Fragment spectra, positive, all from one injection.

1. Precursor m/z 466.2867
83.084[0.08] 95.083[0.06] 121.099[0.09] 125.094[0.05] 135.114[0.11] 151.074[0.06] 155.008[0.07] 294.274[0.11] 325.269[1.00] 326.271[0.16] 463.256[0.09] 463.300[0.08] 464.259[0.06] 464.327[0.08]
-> Neutral losses: C2H8NO4P to 325.269. Elutes at 6.4 min.

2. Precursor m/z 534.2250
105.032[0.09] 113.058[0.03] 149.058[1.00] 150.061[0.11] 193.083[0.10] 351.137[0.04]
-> Formula candidates: C25H38NNaO8P+ (100% of fragment height). Elutes at 6.4 min.

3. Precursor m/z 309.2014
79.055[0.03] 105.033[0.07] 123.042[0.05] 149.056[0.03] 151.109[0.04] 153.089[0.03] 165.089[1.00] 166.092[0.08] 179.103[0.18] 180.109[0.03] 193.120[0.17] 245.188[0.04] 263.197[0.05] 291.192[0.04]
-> Formula candidates: C13H29N2O6+ (91% of fragment height). Top candidate: [M+H]+ of C13H28N2O6. Under C13H29N2O6+: assigned ions: 291.192 C13H27N2O5+, 263.197 C12H27N2O4+, 193.120 C7H17N2O4+, 179.103 C6H15N2O4+, 165.089 C5H13N2O4+, 123.042 C2H7N2O4+, 105.033 C7H5O+. Elutes at 6.4 min.

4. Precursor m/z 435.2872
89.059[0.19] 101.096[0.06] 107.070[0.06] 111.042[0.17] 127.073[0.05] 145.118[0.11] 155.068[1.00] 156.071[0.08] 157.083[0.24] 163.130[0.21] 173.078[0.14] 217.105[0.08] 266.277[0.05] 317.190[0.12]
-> Low-mass fragments fit 107.070 C4H11O3+, 89.059 C4H9O2+. Elutes at 6.7 min.

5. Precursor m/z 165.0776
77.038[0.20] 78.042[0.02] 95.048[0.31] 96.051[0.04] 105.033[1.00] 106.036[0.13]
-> Formula candidates: C7H9N4O+ (70% of fragment height). Elutes at 6.8 min.

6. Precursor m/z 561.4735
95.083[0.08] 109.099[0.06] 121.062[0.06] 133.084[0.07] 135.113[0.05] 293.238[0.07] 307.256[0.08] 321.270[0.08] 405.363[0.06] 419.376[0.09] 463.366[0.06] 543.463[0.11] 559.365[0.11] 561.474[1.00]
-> Neutral losses: H2O to 543.463. Elutes at 6.8 min.

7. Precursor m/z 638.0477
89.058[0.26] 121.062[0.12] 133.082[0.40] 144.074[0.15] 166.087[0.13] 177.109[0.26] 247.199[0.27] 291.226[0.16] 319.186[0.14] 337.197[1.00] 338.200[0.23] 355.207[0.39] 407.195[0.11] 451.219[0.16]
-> Low-mass fragments fit 89.058 C4H9O2+. Elutes at 6.9 min.

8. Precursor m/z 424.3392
69.071[0.03] 83.087[0.05](C6H11+) 85.029[0.88](C4H5O2+) 86.031[0.04] 95.085[0.07](C7H11+) 97.102[0.04](C7H13+) 109.100[0.06](C8H13+) 121.101[0.05](C9H13+) 144.102[0.19](C7H14NO2+) 147.117[0.03] 161.132[0.04](C12H17+) 337.202[0.19] 355.214[0.06] 424.339[1.00](precursor)
-> Ion formula C25H46NO4+; adduct and structure open. Likely class: Fatty Acyls. This scan alone may not settle the call. Elutes at 6.9 min.

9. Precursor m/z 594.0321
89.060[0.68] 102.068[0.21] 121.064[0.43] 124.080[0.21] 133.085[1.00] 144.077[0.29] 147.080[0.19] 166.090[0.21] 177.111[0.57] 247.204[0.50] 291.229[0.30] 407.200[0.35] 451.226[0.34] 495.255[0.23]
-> Low-mass fragments fit 89.060 C4H9O2+. Elutes at 6.9 min.

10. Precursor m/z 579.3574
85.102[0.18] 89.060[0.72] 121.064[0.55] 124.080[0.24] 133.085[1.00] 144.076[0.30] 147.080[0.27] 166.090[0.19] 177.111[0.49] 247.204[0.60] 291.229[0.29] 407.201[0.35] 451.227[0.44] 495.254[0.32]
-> Low-mass fragments fit 144.076 C5H10N3O2+, 89.060 C4H9O2+, 85.102 C6H13+. Elutes at 6.9 min.

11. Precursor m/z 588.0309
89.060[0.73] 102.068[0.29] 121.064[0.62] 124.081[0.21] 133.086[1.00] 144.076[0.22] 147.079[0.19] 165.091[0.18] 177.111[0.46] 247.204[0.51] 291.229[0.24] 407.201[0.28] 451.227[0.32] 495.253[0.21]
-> Low-mass fragments fit 89.060 C4H9O2+. Elutes at 6.9 min.

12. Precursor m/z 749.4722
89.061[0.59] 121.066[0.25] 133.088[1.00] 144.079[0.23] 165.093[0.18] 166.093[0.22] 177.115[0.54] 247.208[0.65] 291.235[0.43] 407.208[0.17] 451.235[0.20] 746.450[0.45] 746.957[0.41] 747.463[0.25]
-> Low-mass fragments fit 89.061 C4H9O2+. Elutes at 6.9 min.

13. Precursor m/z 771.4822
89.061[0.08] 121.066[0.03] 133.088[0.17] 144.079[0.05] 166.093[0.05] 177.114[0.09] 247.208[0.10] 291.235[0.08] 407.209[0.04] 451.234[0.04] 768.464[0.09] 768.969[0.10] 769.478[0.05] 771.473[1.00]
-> Low-mass fragments fit 89.061 C4H9O2+. Elutes at 6.9 min.

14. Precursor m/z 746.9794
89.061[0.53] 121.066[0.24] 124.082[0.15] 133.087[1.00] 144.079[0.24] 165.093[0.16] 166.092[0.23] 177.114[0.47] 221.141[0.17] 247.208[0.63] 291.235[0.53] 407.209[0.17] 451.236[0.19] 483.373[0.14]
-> Low-mass fragments fit 89.061 C4H9O2+. Elutes at 6.9 min.

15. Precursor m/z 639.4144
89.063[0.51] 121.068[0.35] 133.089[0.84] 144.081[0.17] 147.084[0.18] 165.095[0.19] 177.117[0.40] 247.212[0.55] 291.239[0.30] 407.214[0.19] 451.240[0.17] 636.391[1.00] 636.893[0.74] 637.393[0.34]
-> Ion formula probably C33H60NaO10+. This scan alone may not settle the call. Elutes at 7.0 min.

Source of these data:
Sample origin: Homo sapiens
Instrument: maXis
Preparation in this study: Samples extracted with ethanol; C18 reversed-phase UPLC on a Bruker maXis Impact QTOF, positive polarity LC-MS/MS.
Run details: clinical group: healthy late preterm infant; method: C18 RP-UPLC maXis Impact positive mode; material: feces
